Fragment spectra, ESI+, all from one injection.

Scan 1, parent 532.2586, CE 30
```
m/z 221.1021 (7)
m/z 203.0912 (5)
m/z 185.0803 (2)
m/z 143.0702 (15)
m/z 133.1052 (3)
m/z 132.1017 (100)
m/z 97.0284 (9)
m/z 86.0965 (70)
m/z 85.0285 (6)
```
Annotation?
Ranked ion formulas (unconfirmed): C21H42NO14+ (score 0.63, explains 92%). If C21H42NO14+: assigned ions: 221.1021 C9H17O6+, 203.0912 C9H15O5+, 143.0702 C7H11O3+, 97.0284 C5H5O2+, 85.0285 C4H5O2+. tR 0.9 min.

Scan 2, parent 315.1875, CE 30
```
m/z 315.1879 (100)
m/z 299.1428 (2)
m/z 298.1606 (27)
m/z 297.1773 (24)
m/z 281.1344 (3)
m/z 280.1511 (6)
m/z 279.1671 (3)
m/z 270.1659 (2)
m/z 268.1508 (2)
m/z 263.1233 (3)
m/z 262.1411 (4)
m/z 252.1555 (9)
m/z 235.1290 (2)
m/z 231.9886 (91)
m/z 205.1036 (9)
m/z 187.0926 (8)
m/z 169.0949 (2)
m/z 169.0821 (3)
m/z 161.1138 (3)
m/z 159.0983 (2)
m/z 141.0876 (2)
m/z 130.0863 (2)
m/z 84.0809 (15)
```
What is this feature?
Mass differences fit NH3 to 298.1606, H2O to 297.1773. Fragments with one fitting formula: 84.0809 C5H10N+. Often a marker: 84.0809 (lysine or pipecolate immonium); isomers are possible. tR 0.7 min.

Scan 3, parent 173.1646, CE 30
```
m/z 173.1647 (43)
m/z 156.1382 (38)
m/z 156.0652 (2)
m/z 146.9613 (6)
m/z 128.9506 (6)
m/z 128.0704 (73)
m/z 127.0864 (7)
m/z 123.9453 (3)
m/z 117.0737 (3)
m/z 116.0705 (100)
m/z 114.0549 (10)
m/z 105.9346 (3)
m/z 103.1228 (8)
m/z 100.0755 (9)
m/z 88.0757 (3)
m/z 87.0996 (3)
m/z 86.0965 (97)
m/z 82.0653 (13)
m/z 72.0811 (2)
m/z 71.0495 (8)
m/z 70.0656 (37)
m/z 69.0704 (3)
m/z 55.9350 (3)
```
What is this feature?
Ion C9H21N2O+, likely [M+H]+ of C9H20N2O; structure open. Likely class: Carboximidic acids and derivatives. A better scan would help confirm this. Confidence 0.93. tR 0.9 min.
Possible structures for C9H20N2O [M+H]+ (probability): 0.09 N-(5-aminopentyl)butanamide, CCCC(=O)NCCCCCN (in silico); 0.09 N-(5-aminopentyl)-2-methylpropanamide, CC(C)C(=O)NCCCCCN; 0.82 not listed
Assigned peaks: 70.0656: C4H8N+; 71.0495: C4H7O+; 82.0653: C5H8N+ loss of C4H13NO; 86.0965: C5H12N+ loss of C4H9NO; 100.0755: C5H10NO+ loss of C4H11N; 103.1228: C5H15N2+ loss of C4H6O; 156.1382: C9H18NO+ loss of NH3; 173.1647: precursor

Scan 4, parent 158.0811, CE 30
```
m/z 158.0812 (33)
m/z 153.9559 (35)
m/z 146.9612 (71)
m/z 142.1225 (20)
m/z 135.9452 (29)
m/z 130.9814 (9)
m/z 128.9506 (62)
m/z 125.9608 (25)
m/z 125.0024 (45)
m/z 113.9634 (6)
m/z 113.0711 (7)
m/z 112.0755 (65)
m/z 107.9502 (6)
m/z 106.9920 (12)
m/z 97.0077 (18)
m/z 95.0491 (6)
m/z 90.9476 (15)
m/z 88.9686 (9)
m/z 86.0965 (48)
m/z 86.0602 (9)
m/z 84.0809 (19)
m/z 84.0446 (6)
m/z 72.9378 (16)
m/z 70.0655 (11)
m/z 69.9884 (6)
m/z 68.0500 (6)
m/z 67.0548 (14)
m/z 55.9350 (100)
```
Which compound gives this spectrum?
The ion is C7H12NO3+. A better scan would help confirm this. Some main peaks are unassigned, so the spectrum may be mixed. The spectrum may be mixed. tR 1.2 min.

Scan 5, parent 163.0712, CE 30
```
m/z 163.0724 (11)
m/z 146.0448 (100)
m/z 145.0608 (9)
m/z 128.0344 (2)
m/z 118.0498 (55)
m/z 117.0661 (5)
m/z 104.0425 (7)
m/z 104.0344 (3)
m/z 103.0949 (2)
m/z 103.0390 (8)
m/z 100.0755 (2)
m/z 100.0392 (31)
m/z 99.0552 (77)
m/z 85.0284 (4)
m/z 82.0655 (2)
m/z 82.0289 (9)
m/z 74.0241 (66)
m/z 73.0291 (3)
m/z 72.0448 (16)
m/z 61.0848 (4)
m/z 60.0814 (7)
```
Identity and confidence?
Tentatively 2-amino-4-carbamoyl-4-hydroxybutanoic acid, NC(=O)C(O)CC(N)C(=O)O (C5H10N2O4, [M+H]+). Likely class: Carboxylic acids and derivatives. Confidence 0.54. tR 0.9 min.
Possible structures for C5H10N2O4 [M+H]+ (probability): 0.54 2-amino-4-carbamoyl-4-hydroxybutanoic acid, NC(=O)C(O)CC(N)C(=O)O; 0.46 not listed
Assigned peaks: 60.0814: C3H10N+; 72.0448: C3H6NO+ loss of C2H5NO3; 74.0241: C2H4NO2+ loss of C3H7NO2; 82.0289: C4H4NO+ loss of CH7NO3; 85.0284: C4H5O2+ loss of CH6N2O2; 99.0552: C4H7N2O+ loss of CH2O2 + H2O; 100.0392: C4H6NO2+ loss of CH5NO2; 103.0390: C4H7O3+ loss of CH4N2O; 117.0661: C4H9N2O2+ loss of CH2O2; 118.0498: C4H8NO3+ loss of CH3NO; 145.0608: C5H9N2O3+ loss of H2O; 146.0448: C5H8NO4+ loss of NH3; 163.0724: precursor

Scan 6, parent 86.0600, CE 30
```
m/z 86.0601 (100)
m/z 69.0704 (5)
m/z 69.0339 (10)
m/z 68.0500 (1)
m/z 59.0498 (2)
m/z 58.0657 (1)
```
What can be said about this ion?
Tentatively 2-Pyrrolidinone, OC1=NCCC1 (C4H7NO, [M+H]+). Confidence 0.55. tR 0.6 min.
Possible structures (probability): 0.55 2-Pyrrolidinone, OC1=NCCC1 as [M+H]+; 0.03 gamma-Aminobutyric acid, NCCCC(=O)O as [M+H-H2O]+; 0.42 not listed
Assigned peaks: 58.0657: C3H8N+ loss of CO; 59.0498: C3H7O+ loss of HCN; 68.0500: C4H6N+ loss of H2O; 69.0339: C4H5O+ loss of NH3; 86.0601: precursor

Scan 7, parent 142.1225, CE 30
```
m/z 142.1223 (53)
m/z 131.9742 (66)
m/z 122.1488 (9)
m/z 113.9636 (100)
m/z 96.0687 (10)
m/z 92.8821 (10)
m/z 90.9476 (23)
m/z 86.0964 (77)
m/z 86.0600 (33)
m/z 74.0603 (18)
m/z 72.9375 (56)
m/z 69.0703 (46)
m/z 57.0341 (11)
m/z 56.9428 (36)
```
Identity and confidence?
The ion is C8H16NO+. May be an in-source fragment. Some main peaks are unassigned, so the spectrum may be mixed. tR 1.4 min.

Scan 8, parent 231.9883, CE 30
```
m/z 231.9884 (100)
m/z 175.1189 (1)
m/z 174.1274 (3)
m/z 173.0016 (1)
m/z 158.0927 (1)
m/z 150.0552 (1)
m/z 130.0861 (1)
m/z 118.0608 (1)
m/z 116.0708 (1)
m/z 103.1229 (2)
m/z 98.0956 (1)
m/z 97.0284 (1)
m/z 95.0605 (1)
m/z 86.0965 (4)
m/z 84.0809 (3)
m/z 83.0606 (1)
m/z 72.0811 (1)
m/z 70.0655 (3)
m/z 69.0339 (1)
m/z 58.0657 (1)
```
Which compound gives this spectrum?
Unknown. tR 0.7 min.

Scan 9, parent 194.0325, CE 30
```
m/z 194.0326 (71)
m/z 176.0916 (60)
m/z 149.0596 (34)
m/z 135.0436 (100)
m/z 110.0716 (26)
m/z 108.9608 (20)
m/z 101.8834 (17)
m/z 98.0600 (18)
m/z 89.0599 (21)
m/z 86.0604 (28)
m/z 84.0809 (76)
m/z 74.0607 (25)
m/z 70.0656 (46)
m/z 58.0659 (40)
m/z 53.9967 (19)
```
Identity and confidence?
The ion is C6H9KN3O2+. Another ion of the same compound would help confirm this. tR 0.7 min.

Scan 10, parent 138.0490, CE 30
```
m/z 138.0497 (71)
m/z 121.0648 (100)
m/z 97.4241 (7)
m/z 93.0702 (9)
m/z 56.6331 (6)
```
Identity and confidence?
Tentative composition C5H5N4O+. What was isolated is the M+1 isotope of that ion. The spectrum may be mixed. tR 1.5 min.

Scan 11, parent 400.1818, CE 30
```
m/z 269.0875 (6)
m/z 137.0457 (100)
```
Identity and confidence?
Tentative composition C15H30NO11+. Another ion of the same compound would help confirm this. tR 1.5 min.

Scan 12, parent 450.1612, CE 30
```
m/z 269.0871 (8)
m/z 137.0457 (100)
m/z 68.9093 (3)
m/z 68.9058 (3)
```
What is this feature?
Fragments with one fitting formula: 137.0457 C5H5N4O+. Ranked ion formulas (unconfirmed): C19H24N5O8+ (score 0.11, explains 74%). tR 1.5 min.

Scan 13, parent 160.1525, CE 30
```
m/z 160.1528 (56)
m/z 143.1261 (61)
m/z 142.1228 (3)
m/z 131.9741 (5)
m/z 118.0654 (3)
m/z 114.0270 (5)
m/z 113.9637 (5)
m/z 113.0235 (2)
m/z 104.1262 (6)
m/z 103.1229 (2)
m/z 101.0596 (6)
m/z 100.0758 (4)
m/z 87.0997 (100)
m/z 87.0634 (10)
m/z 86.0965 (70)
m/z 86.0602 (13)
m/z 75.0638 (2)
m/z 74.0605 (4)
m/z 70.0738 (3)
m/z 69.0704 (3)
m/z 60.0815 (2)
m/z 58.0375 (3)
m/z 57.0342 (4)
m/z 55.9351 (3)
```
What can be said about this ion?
The ion is C8H19N2O+. What was isolated is the M+1 isotope of that ion. tR 1.5 min.

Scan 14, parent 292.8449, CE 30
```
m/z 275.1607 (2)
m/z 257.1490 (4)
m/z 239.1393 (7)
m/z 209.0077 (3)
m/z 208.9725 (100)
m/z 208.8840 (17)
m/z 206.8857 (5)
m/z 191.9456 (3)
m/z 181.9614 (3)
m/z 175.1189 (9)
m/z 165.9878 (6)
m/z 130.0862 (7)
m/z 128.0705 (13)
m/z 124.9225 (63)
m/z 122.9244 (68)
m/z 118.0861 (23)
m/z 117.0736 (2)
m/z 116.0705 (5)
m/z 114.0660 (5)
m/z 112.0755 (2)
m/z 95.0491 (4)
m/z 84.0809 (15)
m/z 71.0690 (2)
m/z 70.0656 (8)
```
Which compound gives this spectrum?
Likely inorganic or metal-containing ion. Confidence 0.80. tR 0.8 min.

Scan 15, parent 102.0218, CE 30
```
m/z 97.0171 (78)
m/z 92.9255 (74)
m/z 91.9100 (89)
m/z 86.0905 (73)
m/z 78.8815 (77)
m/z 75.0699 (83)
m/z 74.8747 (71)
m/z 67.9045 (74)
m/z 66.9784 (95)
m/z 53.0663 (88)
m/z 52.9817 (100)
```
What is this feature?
Likely inorganic or metal-containing ion. Confidence 0.65. tR 0.7 min.

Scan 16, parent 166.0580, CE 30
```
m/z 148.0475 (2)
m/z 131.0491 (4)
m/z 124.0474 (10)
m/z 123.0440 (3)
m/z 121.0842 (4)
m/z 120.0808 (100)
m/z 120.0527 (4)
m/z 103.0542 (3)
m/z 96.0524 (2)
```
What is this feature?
Not annotated. The spectrum may be mixed. tR 1.3 min.

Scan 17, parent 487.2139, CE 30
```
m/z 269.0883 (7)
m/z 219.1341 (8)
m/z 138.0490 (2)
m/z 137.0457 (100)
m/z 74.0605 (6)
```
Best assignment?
Fragments with one fitting formula: 137.0457 C5H5N4O+, 74.0605 C3H8NO+. Ranked ion formulas (unconfirmed): C19H31N6O9+ (score 0.15, explains 89%). tR 1.5 min.

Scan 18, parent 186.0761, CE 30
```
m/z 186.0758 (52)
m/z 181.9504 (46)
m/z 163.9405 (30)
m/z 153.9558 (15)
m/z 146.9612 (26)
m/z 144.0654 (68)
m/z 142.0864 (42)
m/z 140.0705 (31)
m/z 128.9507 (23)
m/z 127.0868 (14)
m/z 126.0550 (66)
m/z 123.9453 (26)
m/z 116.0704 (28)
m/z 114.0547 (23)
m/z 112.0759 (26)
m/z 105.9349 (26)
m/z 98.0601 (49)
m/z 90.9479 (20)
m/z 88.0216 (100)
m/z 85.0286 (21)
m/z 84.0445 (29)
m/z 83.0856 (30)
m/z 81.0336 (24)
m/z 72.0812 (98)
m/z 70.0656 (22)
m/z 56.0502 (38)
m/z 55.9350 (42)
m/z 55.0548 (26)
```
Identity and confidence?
The ion is C8H12NO4+. Confidence 0.99. tR 1.6 min.
Assigned peaks: 55.0548: C4H7+; 56.0502: C3H6N+; 70.0656: C4H8N+; 72.0812: C4H10N+; 81.0336: C5H5O+; 83.0856: C6H11+; 84.0445: C4H6NO+; 85.0286: C4H5O2+; 98.0601: C5H8NO+ loss of C3H4O3; 112.0759: C6H10NO+ loss of C2H2O3; 114.0547: C5H8NO2+ loss of C3H4O2; 116.0704: C5H10NO2+ loss of C3H2O2; 126.0550: C6H8NO2+ loss of C2H4O2; 140.0705: C7H10NO2+ loss of CH2O2; 142.0864: C7H12NO2+ loss of CO2; 144.0654: C6H10NO3+ loss of C2H2O; 186.0758: precursor

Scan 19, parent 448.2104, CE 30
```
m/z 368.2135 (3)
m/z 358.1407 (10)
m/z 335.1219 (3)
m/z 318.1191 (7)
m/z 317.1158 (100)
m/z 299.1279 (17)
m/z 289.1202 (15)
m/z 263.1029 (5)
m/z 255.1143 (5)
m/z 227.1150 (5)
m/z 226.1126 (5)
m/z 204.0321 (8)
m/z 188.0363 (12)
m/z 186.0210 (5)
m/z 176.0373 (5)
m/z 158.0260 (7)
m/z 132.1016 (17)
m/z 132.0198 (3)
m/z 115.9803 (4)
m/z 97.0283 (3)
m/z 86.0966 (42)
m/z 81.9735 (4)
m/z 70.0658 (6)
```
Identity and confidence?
Fragments with one fitting formula: 132.1016 C6H14NO2+, 86.0966 C5H12N+, 70.0658 C4H8N+. Often a marker: 86.0966 (leucine or isoleucine immonium); isomers are possible. tR 1.6 min.

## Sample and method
MS platform: Thermo Scientific Q Exactive Plus
Repository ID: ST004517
